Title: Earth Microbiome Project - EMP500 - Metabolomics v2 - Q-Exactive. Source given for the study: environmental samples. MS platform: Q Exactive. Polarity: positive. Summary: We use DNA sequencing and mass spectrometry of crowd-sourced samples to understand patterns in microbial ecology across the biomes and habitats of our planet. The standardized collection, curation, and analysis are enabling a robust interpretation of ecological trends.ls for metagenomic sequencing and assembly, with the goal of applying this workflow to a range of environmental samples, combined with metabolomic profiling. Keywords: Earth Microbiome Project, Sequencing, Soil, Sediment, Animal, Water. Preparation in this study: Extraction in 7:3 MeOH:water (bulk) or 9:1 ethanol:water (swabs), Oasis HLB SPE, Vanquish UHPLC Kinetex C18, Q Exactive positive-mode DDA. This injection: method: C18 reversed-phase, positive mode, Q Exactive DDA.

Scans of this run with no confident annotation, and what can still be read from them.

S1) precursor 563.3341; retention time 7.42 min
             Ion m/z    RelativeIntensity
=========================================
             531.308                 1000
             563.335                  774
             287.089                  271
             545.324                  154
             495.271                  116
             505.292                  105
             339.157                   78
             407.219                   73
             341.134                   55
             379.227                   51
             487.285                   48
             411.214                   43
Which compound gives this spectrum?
Best ion formula, uncertain: C33H48NaO6+. Confidence 0.86.
Peaks: m/z 287.089 C14H16NaO5+; m/z 339.157 C19H24NaO4+; m/z 379.227 C25H31O3+; m/z 407.219 C24H32NaO4+; m/z 411.214 C23H32NaO5+; m/z 495.271 C28H40NaO6+ loss of C5H8; m/z 505.292 C30H42NaO5+ loss of C3H6O; m/z 531.308 C32H44NaO5+ loss of CH4O; m/z 545.324 C33H46NaO5+ loss of H2O; m/z 563.335 precursor

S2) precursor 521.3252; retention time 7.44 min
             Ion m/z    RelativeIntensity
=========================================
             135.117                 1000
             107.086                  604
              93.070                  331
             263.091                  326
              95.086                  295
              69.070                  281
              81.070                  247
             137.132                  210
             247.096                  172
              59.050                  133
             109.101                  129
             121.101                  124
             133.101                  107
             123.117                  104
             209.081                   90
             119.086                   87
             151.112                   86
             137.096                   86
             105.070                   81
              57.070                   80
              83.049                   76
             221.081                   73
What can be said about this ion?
Best ion formula, uncertain: C31H46NaO5+. Another ion of the same compound would help confirm this. Confidence 0.63.
Peaks: m/z 57.070 C4H9+; m/z 59.050 C3H7O+; m/z 69.070 C5H9+; m/z 81.070 C6H9+; m/z 83.049 C5H7O+; m/z 93.070 C7H9+; m/z 95.086 C7H11+; m/z 105.070 C8H9+; m/z 107.086 C8H11+; m/z 109.101 C8H13+; m/z 119.086 C9H11+; m/z 137.096 C9H13O+; m/z 137.132 C10H17+; m/z 151.112 C10H15O+; m/z 209.081 C11H13O4+; m/z 221.081 C12H13O4+; m/z 247.096 C14H15O4+; m/z 263.091 C14H15O5+

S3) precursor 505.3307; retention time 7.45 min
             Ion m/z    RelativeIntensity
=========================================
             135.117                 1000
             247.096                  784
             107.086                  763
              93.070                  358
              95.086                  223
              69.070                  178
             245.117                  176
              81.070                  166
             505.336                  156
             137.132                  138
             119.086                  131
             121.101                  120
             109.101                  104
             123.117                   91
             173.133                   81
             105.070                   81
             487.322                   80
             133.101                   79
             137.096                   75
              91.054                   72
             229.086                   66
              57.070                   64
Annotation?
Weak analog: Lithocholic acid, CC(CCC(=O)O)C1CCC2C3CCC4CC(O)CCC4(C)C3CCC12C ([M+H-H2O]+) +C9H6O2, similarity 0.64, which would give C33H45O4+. Tentative formulas, best first: C33H45O4+, score 0.90. Assuming C33H45O4+: main product ions: 247.096 C14H15O4+, 245.117 C15H17O3+, 229.086 C14H13O3+, 173.133 C13H17+, 137.132 C10H17+, 137.096 C9H13O+, 119.086 C9H11+, 109.101 C8H13+, 107.086 C8H11+, 105.070 C8H9+, 95.086 C7H11+, 93.070 C7H9+, 91.054 C7H7+, 81.070 C6H9+, 69.070 C5H9+, 57.070 C4H9+.

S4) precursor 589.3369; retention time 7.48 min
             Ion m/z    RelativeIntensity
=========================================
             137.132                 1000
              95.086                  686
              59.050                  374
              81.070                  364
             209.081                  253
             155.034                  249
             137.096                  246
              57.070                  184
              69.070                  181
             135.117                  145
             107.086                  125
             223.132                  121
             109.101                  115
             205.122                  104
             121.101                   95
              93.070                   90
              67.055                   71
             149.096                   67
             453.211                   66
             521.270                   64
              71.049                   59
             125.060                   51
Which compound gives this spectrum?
Tentative formulas, best first: C33H49O9+, score 0.83. Top candidate: [M+H]+ of C33H48O9. Assuming C33H49O9+: fragments: 453.211 C23H33O9+, 223.132 C13H19O3+, 209.081 C11H13O4+, 205.122 C13H17O2+, 155.034 C7H7O4+, 149.096 C10H13O+, 137.132 C10H17+, 137.096 C9H13O+, 125.060 C7H9O2+, 109.101 C8H13+, 107.086 C8H11+, 95.086 C7H11+, 93.070 C7H9+, 81.070 C6H9+, 71.049 C4H7O+, 69.070 C5H9+, 67.055 C5H7+, 59.050 C3H7O+, 57.070 C4H9+.

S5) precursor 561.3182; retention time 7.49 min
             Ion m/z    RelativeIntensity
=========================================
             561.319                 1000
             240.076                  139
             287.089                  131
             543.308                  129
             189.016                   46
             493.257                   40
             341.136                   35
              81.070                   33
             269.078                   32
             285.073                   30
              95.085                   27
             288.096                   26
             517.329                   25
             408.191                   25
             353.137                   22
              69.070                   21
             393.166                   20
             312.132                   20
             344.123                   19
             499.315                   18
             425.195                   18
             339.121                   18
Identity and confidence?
Best ion formula, uncertain: C26H51NaO9P+.
Peaks: m/z 69.070 C5H9+; m/z 81.070 C6H9+; m/z 95.085 C7H11+; m/z 339.121 C13H24O8P+; m/z 341.136 C13H26O8P+; m/z 353.137 C14H26O8P+; m/z 393.166 C17H30O8P+; m/z 499.315 C25H49NaO6P+ loss of CH2O3; m/z 561.319 precursor

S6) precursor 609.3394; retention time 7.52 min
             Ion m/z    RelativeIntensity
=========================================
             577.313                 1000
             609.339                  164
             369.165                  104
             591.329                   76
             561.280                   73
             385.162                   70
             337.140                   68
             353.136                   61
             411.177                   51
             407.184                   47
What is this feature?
C34H50NaO8+; most likely C34H50O8 as [M+Na]+. No structure assigned. Confidence 0.79.
Peaks: m/z 337.140 C19H22NaO4+; m/z 353.136 C19H22NaO5+; m/z 385.162 C20H26NaO6+; m/z 407.184 C23H28NaO5+; m/z 411.177 C22H28NaO6+; m/z 577.313 C33H46NaO7+ loss of CH4O; m/z 591.329 C34H48NaO7+ loss of H2O; m/z 609.339 precursor

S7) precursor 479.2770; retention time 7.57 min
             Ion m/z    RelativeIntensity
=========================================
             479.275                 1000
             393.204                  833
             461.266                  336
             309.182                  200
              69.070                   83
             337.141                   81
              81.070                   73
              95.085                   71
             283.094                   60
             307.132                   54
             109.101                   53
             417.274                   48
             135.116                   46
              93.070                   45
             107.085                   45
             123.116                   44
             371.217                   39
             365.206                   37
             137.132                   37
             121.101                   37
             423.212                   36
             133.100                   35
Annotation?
Best ion formula, uncertain: C28H40NaO5+. Another ion of the same compound would help confirm this. Confidence 0.69.
Peaks: m/z 69.070 C5H9+; m/z 81.070 C6H9+; m/z 93.070 C7H9+; m/z 95.085 C7H11+; m/z 107.085 C8H11+; m/z 109.101 C8H13+; m/z 137.132 C10H17+; m/z 283.094 C15H16NaO4+; m/z 307.132 C18H20NaO3+; m/z 309.182 C19H26NaO2+; m/z 337.141 C19H22NaO4+; m/z 393.204 C23H30NaO4+ loss of C5H10O; m/z 461.266 C28H38NaO4+ loss of H2O; m/z 479.275 precursor

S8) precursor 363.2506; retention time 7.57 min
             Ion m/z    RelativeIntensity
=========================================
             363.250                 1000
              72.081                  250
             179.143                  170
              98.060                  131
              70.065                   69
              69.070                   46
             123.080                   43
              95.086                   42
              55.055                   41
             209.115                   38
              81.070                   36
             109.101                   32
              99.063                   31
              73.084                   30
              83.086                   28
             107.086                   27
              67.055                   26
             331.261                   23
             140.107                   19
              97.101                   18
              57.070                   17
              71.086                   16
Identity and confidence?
By mass alone: 140.107 C8H14NO+, 123.080 C8H11O+, 109.101 C8H13+, 107.086 C8H11+, 98.060 C5H8NO+, 97.101 C7H13+, 95.086 C7H11+, 83.086 C6H11+, 81.070 C6H9+, 72.081 C4H10N+, 71.086 C5H11+, 70.065 C4H8N+, 69.070 C5H9+, 67.055 C5H7+, 57.070 C4H9+, 55.055 C4H7+.

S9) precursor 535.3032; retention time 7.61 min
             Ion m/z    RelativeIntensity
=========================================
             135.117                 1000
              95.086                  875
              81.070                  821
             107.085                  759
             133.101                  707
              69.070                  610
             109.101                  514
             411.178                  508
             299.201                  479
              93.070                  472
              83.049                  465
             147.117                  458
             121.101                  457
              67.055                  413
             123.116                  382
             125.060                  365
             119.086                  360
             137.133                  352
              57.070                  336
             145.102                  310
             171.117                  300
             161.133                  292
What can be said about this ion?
Best ion formula, uncertain: C31H44NaO6+. Another ion of the same compound would help confirm this. Confidence 0.87.
Peaks: m/z 57.070 C4H9+; m/z 67.055 C5H7+; m/z 69.070 C5H9+; m/z 81.070 C6H9+; m/z 83.049 C5H7O+; m/z 93.070 C7H9+; m/z 95.086 C7H11+; m/z 107.085 C8H11+; m/z 109.101 C8H13+; m/z 119.086 C9H11+; m/z 125.060 C7H9O2+; m/z 137.133 C10H17+; m/z 145.102 C11H13+; m/z 161.133 C12H17+; m/z 171.117 C13H15+; m/z 299.201 C20H27O2+; m/z 411.178 C22H28NaO6+

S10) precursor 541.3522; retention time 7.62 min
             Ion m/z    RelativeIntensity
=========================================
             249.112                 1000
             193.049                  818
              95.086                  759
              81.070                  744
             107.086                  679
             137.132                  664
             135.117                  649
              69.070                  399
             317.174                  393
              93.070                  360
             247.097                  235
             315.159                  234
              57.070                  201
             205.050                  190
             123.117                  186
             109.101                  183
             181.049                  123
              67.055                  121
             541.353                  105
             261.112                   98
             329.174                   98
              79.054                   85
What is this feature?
Best ion formula, uncertain: C33H49O6+. Confidence 0.70.
Peaks: m/z 57.070 C4H9+; m/z 67.055 C5H7+; m/z 69.070 C5H9+; m/z 79.054 C6H7+; m/z 81.070 C6H9+; m/z 93.070 C7H9+; m/z 95.086 C7H11+; m/z 107.086 C8H11+; m/z 109.101 C8H13+; m/z 137.132 C10H17+; m/z 181.049 C9H9O4+; m/z 193.049 C10H9O4+; m/z 205.050 C11H9O4+; m/z 247.097 C14H15O4+; m/z 249.112 C14H17O4+; m/z 261.112 C15H17O4+; m/z 315.159 C19H23O4+; m/z 317.174 C19H25O4+; m/z 329.174 C20H25O4+; m/z 541.353 precursor

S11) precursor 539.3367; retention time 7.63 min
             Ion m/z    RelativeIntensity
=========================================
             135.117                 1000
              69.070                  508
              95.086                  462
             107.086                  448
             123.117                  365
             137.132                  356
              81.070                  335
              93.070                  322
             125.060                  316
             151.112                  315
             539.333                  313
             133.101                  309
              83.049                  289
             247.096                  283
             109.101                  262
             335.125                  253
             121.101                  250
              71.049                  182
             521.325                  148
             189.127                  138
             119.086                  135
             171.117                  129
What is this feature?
Best ion formula, uncertain: C26H52O9P+. This scan alone may not settle the call. Confidence 0.79.
Peaks: m/z 69.070 C5H9+; m/z 71.049 C4H7O+; m/z 81.070 C6H9+; m/z 83.049 C5H7O+; m/z 93.070 C7H9+; m/z 95.086 C7H11+; m/z 107.086 C8H11+; m/z 109.101 C8H13+; m/z 119.086 C9H11+; m/z 125.060 C7H9O2+; m/z 137.132 C10H17+; m/z 151.112 C10H15O+; m/z 171.117 C13H15+; m/z 189.127 C13H17O+; m/z 247.096 C14H15O4+; m/z 521.325 C26H50O8P+ loss of H2O; m/z 539.333 precursor

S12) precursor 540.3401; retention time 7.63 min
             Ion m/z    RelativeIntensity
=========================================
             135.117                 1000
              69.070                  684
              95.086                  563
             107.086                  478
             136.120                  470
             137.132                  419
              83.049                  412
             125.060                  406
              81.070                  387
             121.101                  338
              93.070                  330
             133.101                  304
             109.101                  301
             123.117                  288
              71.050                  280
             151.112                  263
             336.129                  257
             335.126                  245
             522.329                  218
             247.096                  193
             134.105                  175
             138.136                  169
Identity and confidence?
Losses from the precursor: H2O to 522.329. By mass alone: 151.112 C10H15O+, 137.132 C10H17+, 125.060 C7H9O2+, 109.101 C8H13+, 107.086 C8H11+, 95.086 C7H11+, 93.070 C7H9+, 83.049 C5H7O+, 81.070 C6H9+, 71.050 C4H7O+, 69.070 C5H9+.

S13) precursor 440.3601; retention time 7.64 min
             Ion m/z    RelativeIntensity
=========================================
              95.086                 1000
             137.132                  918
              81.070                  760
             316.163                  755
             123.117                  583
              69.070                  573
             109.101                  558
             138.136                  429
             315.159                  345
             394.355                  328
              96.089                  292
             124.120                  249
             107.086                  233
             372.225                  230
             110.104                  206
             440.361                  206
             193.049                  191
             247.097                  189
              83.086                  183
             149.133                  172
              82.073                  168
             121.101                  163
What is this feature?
Best ion formula, uncertain: C30H47O2+. The selected precursor is its M+1 isotope peak. Confidence 0.80.

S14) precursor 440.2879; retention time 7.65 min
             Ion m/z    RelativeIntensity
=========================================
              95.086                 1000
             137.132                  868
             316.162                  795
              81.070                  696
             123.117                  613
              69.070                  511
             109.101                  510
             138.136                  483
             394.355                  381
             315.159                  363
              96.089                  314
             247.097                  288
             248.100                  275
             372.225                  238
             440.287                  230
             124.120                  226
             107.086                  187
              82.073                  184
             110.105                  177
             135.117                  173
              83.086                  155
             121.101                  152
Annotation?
Losses from the precursor: C5H8 to 372.225. By mass alone: 137.132 C10H17+, 109.101 C8H13+, 107.086 C8H11+, 95.086 C7H11+, 83.086 C6H11+, 81.070 C6H9+, 69.070 C5H9+.

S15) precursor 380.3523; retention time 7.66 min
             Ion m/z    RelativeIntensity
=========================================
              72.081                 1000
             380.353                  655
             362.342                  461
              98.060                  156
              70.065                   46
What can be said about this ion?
A weak lead: FA 20:1;O amide of pyrrolidine, C24H45NO2, [M+H]+. Confidence 0.71.
Peaks: m/z 70.065 C4H8N+; m/z 72.081 C4H10N+; m/z 98.060 C5H8NO+; m/z 362.342 C24H44NO+ loss of H2O; m/z 380.353 precursor
